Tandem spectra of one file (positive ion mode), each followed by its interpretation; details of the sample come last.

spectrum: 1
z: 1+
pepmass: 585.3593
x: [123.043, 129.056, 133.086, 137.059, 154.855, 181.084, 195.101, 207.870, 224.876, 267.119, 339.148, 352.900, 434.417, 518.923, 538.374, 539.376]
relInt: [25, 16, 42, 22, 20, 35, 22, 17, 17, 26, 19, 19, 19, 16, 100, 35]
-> Best ion formula, uncertain: C30H58KO6S+. This ion alone may not settle the call. RT = 16.7 min

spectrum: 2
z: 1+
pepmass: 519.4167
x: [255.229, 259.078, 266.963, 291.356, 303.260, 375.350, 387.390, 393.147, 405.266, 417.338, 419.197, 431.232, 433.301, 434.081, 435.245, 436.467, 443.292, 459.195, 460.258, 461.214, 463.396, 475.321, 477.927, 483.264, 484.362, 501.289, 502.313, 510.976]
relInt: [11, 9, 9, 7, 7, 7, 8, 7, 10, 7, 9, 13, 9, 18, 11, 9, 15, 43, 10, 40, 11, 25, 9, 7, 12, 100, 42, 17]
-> Best ion formula, uncertain: C31H55N2O4+. This scan alone may not settle the call. RT = 15.9 min

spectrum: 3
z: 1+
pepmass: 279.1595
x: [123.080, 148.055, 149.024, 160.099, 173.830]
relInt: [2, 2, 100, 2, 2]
assignment: [null, null, "C8H5O3+", null, null]
-> Likely formula C16H22O4 ([M+H]+, ion C16H23O4+). Likely class: Benzene and substituted derivatives. Confidence 0.86. RT = 16.4 min.
Structure candidates for C16H22O4 [M+H]+, most likely first: Dibutyl phthalate, CCCCOC(=O)c1ccccc1C(=O)OCCCC: 30%; Diisobutyl phthalate, CC(C)COC(=O)c1ccccc1C(=O)OCC(C)C: 5%; Octyl hydrogen phthalate, CCCCCCCCOC(=O)c1ccccc1C(=O)O: 5%; none of these: 60%

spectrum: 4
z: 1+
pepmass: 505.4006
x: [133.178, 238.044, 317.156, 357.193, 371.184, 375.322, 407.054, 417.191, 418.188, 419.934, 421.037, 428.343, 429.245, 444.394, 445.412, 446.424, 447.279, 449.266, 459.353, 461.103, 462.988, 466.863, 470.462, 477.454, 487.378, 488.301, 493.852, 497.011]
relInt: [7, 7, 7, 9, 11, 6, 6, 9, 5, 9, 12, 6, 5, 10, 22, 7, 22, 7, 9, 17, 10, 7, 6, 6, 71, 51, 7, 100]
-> Best ion formula, uncertain: C30H53N2O4+. This scan alone may not settle the call. Some main peaks are unassigned, so the spectrum may be mixed. RT = 16.0 min

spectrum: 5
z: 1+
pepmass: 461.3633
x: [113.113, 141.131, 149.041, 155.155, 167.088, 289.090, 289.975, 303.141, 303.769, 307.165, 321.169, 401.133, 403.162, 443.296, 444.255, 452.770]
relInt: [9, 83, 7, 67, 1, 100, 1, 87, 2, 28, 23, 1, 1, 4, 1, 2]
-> Ion formula C29H49O4+; adduct and structure open. This scan alone may not settle the call. Some main peaks are unassigned, so the spectrum may be mixed. RT = 16.5 min

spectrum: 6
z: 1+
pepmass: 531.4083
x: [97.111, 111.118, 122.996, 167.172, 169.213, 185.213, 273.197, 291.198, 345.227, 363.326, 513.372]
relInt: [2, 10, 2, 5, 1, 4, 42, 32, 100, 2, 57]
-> Best ion formula, uncertain: C30H59O5S+. This scan alone may not settle the call. Some main peaks are unassigned, so the spectrum may be mixed. RT = 16.5 min

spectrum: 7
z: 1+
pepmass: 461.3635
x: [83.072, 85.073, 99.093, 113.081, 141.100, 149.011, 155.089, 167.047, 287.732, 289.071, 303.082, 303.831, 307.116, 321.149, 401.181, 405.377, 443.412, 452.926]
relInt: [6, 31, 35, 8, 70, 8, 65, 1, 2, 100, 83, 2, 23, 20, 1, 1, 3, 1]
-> Ion formula C29H49O4+; adduct and structure open. This scan alone may not settle the call. Some main peaks are unassigned, so the spectrum may be mixed. RT = 16.6 min

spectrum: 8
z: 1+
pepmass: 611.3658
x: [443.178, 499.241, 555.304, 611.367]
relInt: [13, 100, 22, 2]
assignment: ["C28H28O3P+", "C32H36O3P+", "C36H44O3P+ (loss of C4H8)", "C40H52O3P+ precursor"]
-> Best ion formula, uncertain: C40H52O3P+. Likely class: Benzene and substituted derivatives. Confidence 0.66. RT = 16.4 min.
Structure candidates for C40H51O3P [M+H]+, most likely first: CC(C)(C)c1ccc(OP(Oc2ccc(-c3ccccc3)cc2)Oc2ccc(C(C)(C)C)cc2C(C)(C)C)c(C(C)(C)C)c1 (in silico): 10%; none of these: 90%

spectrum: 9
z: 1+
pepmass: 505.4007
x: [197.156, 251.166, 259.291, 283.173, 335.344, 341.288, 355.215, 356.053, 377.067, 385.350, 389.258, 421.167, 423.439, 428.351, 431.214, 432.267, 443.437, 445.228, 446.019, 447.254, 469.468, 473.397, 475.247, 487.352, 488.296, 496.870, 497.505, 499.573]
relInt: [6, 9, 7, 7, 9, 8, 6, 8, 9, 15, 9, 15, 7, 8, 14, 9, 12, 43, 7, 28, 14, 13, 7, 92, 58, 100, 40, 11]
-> Best ion formula, uncertain: C30H53N2O4+. This scan alone may not settle the call. Some main peaks are unassigned, so the spectrum may be mixed. RT = 16.2 min

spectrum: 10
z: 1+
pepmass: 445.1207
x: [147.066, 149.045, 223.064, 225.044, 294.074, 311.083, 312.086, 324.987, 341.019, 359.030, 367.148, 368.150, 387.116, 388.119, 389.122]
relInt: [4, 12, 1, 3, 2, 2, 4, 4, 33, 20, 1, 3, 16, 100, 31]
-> Reads as metal adduct ion. Confidence 0.52. RT = 16.4 min

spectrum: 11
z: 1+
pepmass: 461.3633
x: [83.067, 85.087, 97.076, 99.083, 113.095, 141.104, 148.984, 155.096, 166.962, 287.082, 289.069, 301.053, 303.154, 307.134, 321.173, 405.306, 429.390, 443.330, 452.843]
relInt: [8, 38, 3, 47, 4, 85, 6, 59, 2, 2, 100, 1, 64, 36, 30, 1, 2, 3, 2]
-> Ion formula C29H49O4+; adduct and structure open. This scan alone may not settle the call. Some main peaks are unassigned, so the spectrum may be mixed. RT = 16.2 min

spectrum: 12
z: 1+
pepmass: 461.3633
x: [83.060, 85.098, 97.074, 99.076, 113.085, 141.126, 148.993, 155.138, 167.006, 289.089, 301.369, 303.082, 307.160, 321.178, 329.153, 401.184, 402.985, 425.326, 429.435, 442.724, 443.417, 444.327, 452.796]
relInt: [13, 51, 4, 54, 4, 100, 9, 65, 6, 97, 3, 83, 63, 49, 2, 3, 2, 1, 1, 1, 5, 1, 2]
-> Ion formula C29H49O4+; adduct and structure open. This scan alone may not settle the call. Some main peaks are unassigned, so the spectrum may be mixed. RT = 15.9 min

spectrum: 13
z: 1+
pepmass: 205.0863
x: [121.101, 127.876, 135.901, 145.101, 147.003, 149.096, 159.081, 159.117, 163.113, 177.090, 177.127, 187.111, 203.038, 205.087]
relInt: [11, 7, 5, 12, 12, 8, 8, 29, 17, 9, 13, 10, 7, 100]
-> Best ion formula, uncertain: C12H13O3+. This scan alone may not settle the call. RT = 16.1 min

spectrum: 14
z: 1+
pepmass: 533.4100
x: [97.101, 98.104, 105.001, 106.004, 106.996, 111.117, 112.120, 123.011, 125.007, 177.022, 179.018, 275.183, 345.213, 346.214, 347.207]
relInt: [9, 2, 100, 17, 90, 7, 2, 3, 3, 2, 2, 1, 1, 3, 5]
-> Small ions: 111.117 C8H15+, 97.101 C7H13+. No formula scored well. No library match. RT = 16.4 min

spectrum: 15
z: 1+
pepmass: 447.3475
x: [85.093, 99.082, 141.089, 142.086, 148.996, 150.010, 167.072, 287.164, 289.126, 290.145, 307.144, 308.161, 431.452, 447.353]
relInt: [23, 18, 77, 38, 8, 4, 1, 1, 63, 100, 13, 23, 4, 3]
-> Best ion formula, uncertain: C28H47O4+. This scan alone may not settle the call. Some main peaks are unassigned, so the spectrum may be mixed. RT = 16.0 min

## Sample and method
Instrument: LTQ Velos ETD
Study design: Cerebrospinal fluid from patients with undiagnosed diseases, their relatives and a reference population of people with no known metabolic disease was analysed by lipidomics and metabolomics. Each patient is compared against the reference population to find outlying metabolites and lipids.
Method: LC-MS/MS lipidomics, positive mode
Run type: pooled QC
Title: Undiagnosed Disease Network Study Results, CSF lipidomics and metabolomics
